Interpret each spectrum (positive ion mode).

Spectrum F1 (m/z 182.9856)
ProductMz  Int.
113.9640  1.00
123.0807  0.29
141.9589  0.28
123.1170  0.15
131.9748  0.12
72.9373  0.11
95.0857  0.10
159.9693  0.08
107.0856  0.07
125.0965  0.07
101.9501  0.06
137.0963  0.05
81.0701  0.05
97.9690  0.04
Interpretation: Reads as iron adduct ion (FeC5H7N2O2+). Confidence 0.75. Retention 4.5 min.

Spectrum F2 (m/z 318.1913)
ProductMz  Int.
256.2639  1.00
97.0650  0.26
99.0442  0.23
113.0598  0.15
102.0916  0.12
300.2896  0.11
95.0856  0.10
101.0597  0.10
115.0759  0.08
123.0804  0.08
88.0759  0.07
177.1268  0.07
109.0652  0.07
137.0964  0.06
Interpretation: Ion formula C15H28NO6+; adduct and structure open. A better scan would help confirm this. Retention 4.5 min.

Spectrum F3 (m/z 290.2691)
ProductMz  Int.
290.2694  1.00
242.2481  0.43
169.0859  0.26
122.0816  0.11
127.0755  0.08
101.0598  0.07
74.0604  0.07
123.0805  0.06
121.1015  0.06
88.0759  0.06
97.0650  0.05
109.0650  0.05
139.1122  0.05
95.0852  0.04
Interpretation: Likely formula C16H35NO3 ([M+H]+, ion C16H36NO3+). Confidence 0.86. Retention 4.5 min.
Peaks:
74.0604 = C3H8NO+
88.0759 = C4H10NO+
95.0852 = C7H11+
97.0650 = C6H9O+
101.0598 = C5H9O2+
109.0650 = C7H9O+
121.1015 = C9H13+
122.0816 = C4H12NO3+
127.0755 = C7H11O2+
139.1122 = C9H15O+
242.2481 = C15H32NO+ (loss of CH4O2)
290.2694 = C16H36NO3+ precursor
Chance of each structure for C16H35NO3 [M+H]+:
N,N-bis(2-hydroxyethyl)dodecan-1-amine oxide, CCCCCCCCCCCC[N+]([O-])(CCO)CCO, p=21%
something else, p=79%

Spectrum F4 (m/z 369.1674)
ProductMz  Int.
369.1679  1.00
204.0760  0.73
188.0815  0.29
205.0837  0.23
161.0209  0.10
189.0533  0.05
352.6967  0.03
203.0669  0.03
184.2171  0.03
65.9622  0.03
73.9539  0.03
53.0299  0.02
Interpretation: Likely formula C20H26O5 ([M+Na]+, ion C20H26NaO5+). Confidence 0.85. Retention 4.5 min.
Peaks:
161.0209 = C7H6NaO3+
188.0815 = C10H13NaO2+•
189.0533 = C9H10NaO3+
204.0760 = C10H13NaO3+•
205.0837 = C10H14NaO3+
369.1679 = C20H26NaO5+ precursor

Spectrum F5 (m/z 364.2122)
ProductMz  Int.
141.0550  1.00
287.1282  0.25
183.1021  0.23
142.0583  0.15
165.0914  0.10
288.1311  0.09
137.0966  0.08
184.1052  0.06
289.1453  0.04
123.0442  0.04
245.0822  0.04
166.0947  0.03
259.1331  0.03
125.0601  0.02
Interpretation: Likely formula C20H26O5 ([M+NH4]+, ion C20H30NO5+). Confidence 0.77. Retention 4.5 min.
Peaks:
137.0966 = C9H13O+
141.0550 = C7H9O3+
165.0914 = C10H13O2+
183.1021 = C10H15O3+
287.1282 = C17H19O4+ (loss of C3H11NO)
289.1453 = C17H21O4+ (loss of C3H9NO)

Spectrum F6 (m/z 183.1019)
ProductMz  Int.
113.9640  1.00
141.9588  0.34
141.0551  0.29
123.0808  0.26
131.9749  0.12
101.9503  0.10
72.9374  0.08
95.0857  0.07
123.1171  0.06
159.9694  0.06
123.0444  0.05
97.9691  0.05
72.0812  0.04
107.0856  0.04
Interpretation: Likely formula C10H14O3 ([M+H]+, ion C10H15O3+). Some main peaks are unassigned, so the spectrum may be mixed. Retention 4.6 min.

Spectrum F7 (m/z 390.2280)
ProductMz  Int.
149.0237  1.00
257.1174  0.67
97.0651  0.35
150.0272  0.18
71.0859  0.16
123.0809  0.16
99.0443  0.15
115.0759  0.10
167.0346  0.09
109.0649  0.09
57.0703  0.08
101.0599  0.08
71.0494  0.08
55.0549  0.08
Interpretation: Likely formula C22H28O5 ([M+NH4]+, ion C22H32NO5+). Confidence 0.83. Retention 4.7 min.
Peaks:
55.0549 = C4H7+
57.0703 = C4H9+
71.0494 = C4H7O+
71.0859 = C5H11+
97.0651 = C6H9O+
99.0443 = C5H7O2+
101.0599 = C5H9O2+
109.0649 = C7H9O+
115.0759 = C6H11O2+
149.0237 = C8H5O3+
167.0346 = C8H7O4+
257.1174 = C16H17O3+

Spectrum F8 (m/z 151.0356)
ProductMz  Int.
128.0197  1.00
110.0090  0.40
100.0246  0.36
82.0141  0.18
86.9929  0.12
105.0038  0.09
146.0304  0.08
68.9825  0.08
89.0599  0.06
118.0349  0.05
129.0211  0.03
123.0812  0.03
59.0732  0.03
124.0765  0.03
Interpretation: Reads as magnesium adduct ion (MgC5H7N2O2+). Confidence 0.79. Retention 4.7 min.

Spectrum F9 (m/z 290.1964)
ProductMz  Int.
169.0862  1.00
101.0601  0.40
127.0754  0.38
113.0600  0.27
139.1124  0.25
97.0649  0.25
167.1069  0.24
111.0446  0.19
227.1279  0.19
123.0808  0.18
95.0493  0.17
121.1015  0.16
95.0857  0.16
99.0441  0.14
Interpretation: Likely formula C14H24O5 ([M+NH4]+, ion C14H28NO5+). Confidence 0.89. Retention 4.7 min.
Peaks:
95.0493 = C6H7O+
95.0857 = C7H11+
97.0649 = C6H9O+
99.0441 = C5H7O2+
101.0601 = C5H9O2+
111.0446 = C6H7O2+
113.0600 = C6H9O2+
121.1015 = C9H13+
127.0754 = C7H11O2+
139.1124 = C9H15O+
227.1279 = C12H19O4+ (loss of C2H9NO)

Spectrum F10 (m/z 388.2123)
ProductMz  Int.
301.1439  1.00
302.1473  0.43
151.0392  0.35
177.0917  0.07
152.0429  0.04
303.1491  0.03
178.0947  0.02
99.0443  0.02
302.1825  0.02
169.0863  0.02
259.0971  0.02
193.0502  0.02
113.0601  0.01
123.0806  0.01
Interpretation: Tentative composition C22H30NO5+. Confidence 0.80. Retention 4.7 min.
Peaks:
151.0392 = C8H7O3+
177.0917 = C11H13O2+
301.1439 = C18H21O4+ (loss of C4H9NO)

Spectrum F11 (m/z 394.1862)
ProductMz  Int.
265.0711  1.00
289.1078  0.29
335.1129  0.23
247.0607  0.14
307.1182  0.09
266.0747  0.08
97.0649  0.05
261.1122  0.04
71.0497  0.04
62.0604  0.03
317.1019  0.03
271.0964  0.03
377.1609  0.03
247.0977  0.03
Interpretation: Tentative composition C20H28NO7+. Confidence 0.69. Retention 4.7 min.
Peaks:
97.0649 = C6H9O+
247.0607 = C13H11O5+
261.1122 = C15H17O4+
265.0711 = C13H13O6+
289.1078 = C16H17O5+
307.1182 = C16H19O6+ (loss of C4H9NO)
335.1129 = C17H19O7+ (loss of C3H9N)

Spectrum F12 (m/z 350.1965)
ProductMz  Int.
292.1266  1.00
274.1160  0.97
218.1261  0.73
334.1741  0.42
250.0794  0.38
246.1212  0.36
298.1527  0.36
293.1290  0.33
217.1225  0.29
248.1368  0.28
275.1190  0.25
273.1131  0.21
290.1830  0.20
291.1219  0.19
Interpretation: Tentative composition C19H28NO5+. Some main peaks are unassigned, so the spectrum may be mixed. Retention 4.7 min.

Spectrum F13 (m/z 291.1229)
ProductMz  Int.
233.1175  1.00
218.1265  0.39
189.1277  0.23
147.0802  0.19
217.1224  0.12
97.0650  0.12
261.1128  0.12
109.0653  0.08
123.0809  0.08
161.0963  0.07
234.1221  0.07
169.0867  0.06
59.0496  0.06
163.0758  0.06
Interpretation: Likely formula C16H18O5 ([M+H]+, ion C16H19O5+). A better scan would help confirm this. Confidence 0.88. Retention 4.7 min.
Peaks:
59.0496 = C3H7O+
97.0650 = C6H9O+
109.0653 = C7H9O+
147.0802 = C10H11O+
161.0963 = C11H13O+
163.0758 = C10H11O2+
169.0867 = C9H13O3+
189.1277 = C13H17O+
217.1224 = C14H17O2+ (loss of C2H2O3)
233.1175 = C14H17O3+ (loss of C2H2O2)
261.1128 = C15H17O4+ (loss of CH2O)

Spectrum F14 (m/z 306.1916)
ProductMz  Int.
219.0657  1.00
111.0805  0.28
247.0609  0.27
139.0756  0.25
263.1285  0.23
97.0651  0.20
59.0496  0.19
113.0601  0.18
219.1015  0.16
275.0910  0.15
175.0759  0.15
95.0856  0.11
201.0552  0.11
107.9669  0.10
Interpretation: Tentative composition C14H28NO6+. A better scan would help confirm this. Some main peaks are unassigned, so the spectrum may be mixed. Retention 4.8 min.

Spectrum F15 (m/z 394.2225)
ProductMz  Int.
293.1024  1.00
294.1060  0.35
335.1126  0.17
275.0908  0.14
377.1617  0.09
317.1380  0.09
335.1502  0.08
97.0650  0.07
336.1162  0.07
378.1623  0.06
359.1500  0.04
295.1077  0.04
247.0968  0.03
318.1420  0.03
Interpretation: Likely formula C21H28O6 ([M+NH4]+, ion C21H32NO6+). Confidence 0.73. Retention 4.8 min.
Peaks:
97.0650 = C6H9O+
293.1024 = C15H17O6+
317.1380 = C18H21O5+ (loss of C3H11NO)
335.1502 = C18H23O6+ (loss of C3H9N)
Chance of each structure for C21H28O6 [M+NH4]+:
CC(C)OC(=O)C1C(=O)CC(C)(O)C(C(=O)OC(C)C)C1c1ccccc1, p=6%
CC(C)OC(=O)C1(C(=O)OC(C)C)CC2(COC(c3ccccc3)OC2)C1, p=4%
something else, p=90%

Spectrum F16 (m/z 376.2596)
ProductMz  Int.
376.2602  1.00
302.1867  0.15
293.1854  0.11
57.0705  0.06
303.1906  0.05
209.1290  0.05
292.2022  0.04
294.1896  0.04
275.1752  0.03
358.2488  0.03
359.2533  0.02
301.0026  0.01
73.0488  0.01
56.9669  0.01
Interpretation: Likely CC(C)(C)C(=O)Nc1cc(NC(=O)C(C)(C)C)cc(NC(=O)C(C)(C)C)c1 (C21H33N3O3, [M+H]+). Confidence 0.76. Retention 4.9 min.
Peaks:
57.0705 = C4H9+
209.1290 = C11H17N2O2+
275.1752 = C16H23N2O2+
292.2022 = C16H26N3O2+ (loss of C5H8O)
293.1854 = C16H25N2O3+ (loss of C5H9N)
302.1867 = C17H24N3O2+ (loss of C4H10O)
358.2488 = C21H32N3O2+ (loss of H2O)
376.2602 = C21H34N3O3+ precursor
Chance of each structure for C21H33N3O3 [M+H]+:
CC(C)(C)C(=O)Nc1cc(NC(=O)C(C)(C)C)cc(NC(=O)C(C)(C)C)c1, p=76%
something else, p=24%

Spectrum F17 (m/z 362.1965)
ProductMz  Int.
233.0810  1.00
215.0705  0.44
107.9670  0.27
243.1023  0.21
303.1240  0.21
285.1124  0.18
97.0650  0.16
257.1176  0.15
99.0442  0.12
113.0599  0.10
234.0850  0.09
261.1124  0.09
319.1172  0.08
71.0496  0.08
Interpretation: Tentative composition C20H28NO5+. Confidence 0.71. Retention 4.9 min.
Peaks:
71.0496 = C4H7O+
97.0650 = C6H9O+
99.0442 = C5H7O2+
113.0599 = C6H9O2+
215.0705 = C13H11O3+
233.0810 = C13H13O4+
243.1023 = C15H15O3+
257.1176 = C16H17O3+
261.1124 = C15H17O4+
285.1124 = C17H17O4+ (loss of C3H11NO)
303.1240 = C17H19O5+ (loss of C3H9N)

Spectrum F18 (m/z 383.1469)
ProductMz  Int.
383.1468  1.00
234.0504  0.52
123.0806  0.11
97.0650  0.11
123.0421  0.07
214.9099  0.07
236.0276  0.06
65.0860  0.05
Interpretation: Tentative composition C20H24NaO6+. Confidence 0.79. Retention 4.9 min.
Peaks:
97.0650 = C6H9O+
123.0421 = C5H8NaO2+
234.0504 = C10H11NaO5+•
383.1468 = C20H24NaO6+ precursor
Chance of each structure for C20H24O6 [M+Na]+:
CCOC(=O)C1C(=O)C=C(C)C(C(=O)OCC)C1c1ccc(OC)cc1, p=21%
something else, p=79%

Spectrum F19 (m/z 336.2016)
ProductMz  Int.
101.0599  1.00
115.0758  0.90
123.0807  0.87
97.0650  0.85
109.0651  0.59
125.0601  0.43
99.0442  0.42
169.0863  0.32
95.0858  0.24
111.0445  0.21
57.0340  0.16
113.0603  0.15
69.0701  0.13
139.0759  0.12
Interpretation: Likely formula C15H26O7 ([M+NH4]+, ion C15H30NO7+). Confidence 0.87. Retention 4.9 min.
Peaks:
57.0340 = C3H5O+
69.0701 = C5H9+
95.0858 = C7H11+
97.0650 = C6H9O+
99.0442 = C5H7O2+
101.0599 = C5H9O2+
109.0651 = C7H9O+
111.0445 = C6H7O2+
113.0603 = C6H9O2+
115.0758 = C6H11O2+
125.0601 = C7H9O2+
139.0759 = C8H11O2+
169.0863 = C9H13O3+

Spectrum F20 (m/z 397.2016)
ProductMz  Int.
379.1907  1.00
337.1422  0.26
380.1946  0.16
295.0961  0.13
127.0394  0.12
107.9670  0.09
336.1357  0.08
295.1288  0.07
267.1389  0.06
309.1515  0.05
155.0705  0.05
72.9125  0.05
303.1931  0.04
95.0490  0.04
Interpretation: Likely formula C24H28O5 ([M+H]+, ion C24H29O5+). Confidence 0.75. Retention 4.9 min.
Peaks:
127.0394 = C6H7O3+
155.0705 = C8H11O3+
267.1389 = C18H19O2+
295.0961 = C18H15O4+
379.1907 = C24H27O4+ (loss of H2O)

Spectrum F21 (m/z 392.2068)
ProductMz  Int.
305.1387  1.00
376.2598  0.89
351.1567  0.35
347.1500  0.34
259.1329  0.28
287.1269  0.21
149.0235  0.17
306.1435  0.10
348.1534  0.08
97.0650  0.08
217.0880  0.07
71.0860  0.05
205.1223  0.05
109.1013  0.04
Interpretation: Tentative composition C21H30NO6+. Confidence 0.55. Retention 5.0 min.
Peaks:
71.0860 = C5H11+
97.0650 = C6H9O+
109.1013 = C8H13+
149.0235 = C8H5O3+
205.1223 = C13H17O2+
259.1329 = C16H19O3+
305.1387 = C17H21O5+ (loss of C4H9NO)
347.1500 = C19H23O6+ (loss of C2H7N)

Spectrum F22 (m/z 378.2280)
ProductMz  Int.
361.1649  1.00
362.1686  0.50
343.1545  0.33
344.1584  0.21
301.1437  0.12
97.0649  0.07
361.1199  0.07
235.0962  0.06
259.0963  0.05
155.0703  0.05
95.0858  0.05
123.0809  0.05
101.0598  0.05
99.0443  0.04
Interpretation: Ion formula C21H32NO5+; adduct and structure open. A better scan would help confirm this. Some main peaks are unassigned, so the spectrum may be mixed. Retention 5.0 min.

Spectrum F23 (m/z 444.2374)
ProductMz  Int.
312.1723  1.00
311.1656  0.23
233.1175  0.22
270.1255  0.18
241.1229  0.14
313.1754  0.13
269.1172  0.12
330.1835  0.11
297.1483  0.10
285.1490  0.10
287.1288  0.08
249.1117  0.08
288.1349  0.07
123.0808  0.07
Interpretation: Likely formula C25H30O6 ([M+NH4]+, ion C25H34NO6+). Confidence 0.78. Retention 5.0 min.
Peaks:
233.1175 = C14H17O3+
241.1229 = C16H17O2+
249.1117 = C14H17O4+
269.1172 = C17H17O3+
270.1255 = C17H18O3+•
285.1490 = C18H21O3+
287.1288 = C17H19O4+
297.1483 = C19H21O3+
311.1656 = C20H23O3+
312.1723 = C20H24O3+•
330.1835 = C20H26O4+•

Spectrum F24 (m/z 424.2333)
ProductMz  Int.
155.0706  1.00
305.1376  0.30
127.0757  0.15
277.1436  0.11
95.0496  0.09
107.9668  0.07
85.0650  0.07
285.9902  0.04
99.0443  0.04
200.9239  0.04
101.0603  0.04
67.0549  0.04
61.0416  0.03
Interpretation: Likely formula C22H30O7 ([M+NH4]+, ion C22H34NO7+). A better scan would help confirm this. Confidence 0.77. Retention 5.0 min.
Peaks:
85.0650 = C5H9O+
95.0496 = C6H7O+
127.0757 = C7H11O2+
155.0706 = C8H11O3+
277.1436 = C16H21O4+

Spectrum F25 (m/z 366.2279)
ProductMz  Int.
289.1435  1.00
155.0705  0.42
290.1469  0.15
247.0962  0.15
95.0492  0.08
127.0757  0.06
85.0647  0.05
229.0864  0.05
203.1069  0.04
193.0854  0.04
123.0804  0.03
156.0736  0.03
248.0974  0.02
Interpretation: Likely formula C20H28O5 ([M+NH4]+, ion C20H32NO5+). Confidence 0.71. Retention 5.0 min.
Peaks:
85.0647 = C5H9O+
95.0492 = C6H7O+
127.0757 = C7H11O2+
155.0705 = C8H11O3+
289.1435 = C17H21O4+ (loss of C3H11NO)

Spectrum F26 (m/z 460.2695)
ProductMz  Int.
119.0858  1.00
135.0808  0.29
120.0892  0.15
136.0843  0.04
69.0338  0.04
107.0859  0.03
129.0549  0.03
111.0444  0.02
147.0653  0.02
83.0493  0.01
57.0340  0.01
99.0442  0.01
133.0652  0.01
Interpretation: Fragments with one fitting formula: 135.0808 C9H11O+, 119.0858 C9H11+. No confident formula. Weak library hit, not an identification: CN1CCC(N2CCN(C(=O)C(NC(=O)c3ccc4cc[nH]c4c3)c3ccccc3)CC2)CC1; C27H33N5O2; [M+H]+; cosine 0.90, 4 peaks. Retention 5.1 min.

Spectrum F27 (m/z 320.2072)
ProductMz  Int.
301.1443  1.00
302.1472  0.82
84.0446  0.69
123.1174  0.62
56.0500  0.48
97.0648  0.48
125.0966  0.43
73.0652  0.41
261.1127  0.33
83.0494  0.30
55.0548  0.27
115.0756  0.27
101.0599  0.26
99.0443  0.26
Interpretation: Ion formula C15H30NO6+; adduct and structure open. Confidence 0.94. Retention 5.1 min.
Peaks:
55.0548 = C4H7+
73.0652 = C4H9O+
83.0494 = C5H7O+
97.0648 = C6H9O+
99.0443 = C5H7O2+
101.0599 = C5H9O2+
115.0756 = C6H11O2+
123.1174 = C9H15+
125.0966 = C8H13O+

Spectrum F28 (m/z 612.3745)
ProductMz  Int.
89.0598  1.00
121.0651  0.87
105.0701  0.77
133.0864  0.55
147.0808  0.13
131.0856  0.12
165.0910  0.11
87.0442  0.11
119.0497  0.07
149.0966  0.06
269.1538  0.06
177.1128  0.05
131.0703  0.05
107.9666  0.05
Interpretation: Likely formula C32H50O10 ([M+NH4]+, ion C32H54NO10+). Confidence 0.89. Retention 5.1 min.
Peaks:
87.0442 = C4H7O2+
89.0598 = C4H9O2+
105.0701 = C8H9+
119.0497 = C8H7O+
121.0651 = C8H9O+
131.0703 = C6H11O3+
131.0856 = C10H11+
133.0864 = C6H13O3+
147.0808 = C10H11O+
149.0966 = C10H13O+
165.0910 = C10H13O2+
177.1128 = C8H17O4+
269.1538 = C18H21O2+
Chance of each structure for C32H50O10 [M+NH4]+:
CC(c1ccccc1)c1ccc(OCCOCCOCCOCCOCCOCCOCCOCCOCCO)cc1 (in silico), p=9%
OCCOCCOCCOCCOCCOCCOCCOCCOCCOc1ccccc1CCc1ccccc1 (in silico), p=3%
something else, p=88%

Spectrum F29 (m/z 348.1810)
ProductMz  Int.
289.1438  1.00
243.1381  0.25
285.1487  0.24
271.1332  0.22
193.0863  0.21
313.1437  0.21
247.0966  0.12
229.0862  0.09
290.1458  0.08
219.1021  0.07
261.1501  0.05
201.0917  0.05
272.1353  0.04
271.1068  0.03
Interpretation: Likely formula C19H22O5 ([M+NH4]+, ion C19H26NO5+). Confidence 0.87. Retention 5.1 min.
Peaks:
193.0863 = C11H13O3+
201.0917 = C13H13O2+
219.1021 = C13H15O3+
229.0862 = C14H13O3+
243.1381 = C16H19O2+
247.0966 = C14H15O4+
261.1501 = C16H21O3+ (loss of C3H5NO2)
271.1332 = C17H19O3+ (loss of C2H7NO2)
285.1487 = C18H21O3+ (loss of CH5NO2)
289.1438 = C17H21O4+ (loss of C2H5NO)
313.1437 = C19H21O4+ (loss of H2O + NH3)

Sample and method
Source: Homo sapiens
Acquired on: Q Exactive
Sample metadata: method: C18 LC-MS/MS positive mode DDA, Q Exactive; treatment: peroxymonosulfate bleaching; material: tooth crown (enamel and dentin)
Study: phase 3 300 human teeth samples
MassIVE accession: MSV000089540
